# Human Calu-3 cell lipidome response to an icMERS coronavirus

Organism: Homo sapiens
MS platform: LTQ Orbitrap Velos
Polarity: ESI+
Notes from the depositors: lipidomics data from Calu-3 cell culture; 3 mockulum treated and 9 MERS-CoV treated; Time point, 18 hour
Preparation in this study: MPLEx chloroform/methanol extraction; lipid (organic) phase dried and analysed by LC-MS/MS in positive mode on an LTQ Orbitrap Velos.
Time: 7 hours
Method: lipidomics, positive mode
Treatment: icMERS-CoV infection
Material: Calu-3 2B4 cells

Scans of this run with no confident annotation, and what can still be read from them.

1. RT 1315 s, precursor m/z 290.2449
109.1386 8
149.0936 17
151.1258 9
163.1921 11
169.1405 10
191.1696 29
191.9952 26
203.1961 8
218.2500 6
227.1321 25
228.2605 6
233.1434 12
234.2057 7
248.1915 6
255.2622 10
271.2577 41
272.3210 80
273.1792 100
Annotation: The ion is C17H33NNaO+. Another ion of the same compound would help confirm this. Much of the strong signal is not assigned to this ion.

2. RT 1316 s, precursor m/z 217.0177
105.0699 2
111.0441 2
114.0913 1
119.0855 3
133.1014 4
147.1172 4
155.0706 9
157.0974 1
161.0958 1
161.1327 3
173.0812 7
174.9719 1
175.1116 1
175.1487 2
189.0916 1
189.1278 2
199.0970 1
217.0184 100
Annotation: Mass differences fit C3H6 to 174.9719.

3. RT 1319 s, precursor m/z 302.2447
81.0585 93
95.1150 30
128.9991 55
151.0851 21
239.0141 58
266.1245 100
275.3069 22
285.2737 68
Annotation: The ion is C18H33NNaO+. Another ion of the same compound would help confirm this. Much of the strong signal is not assigned to this ion.
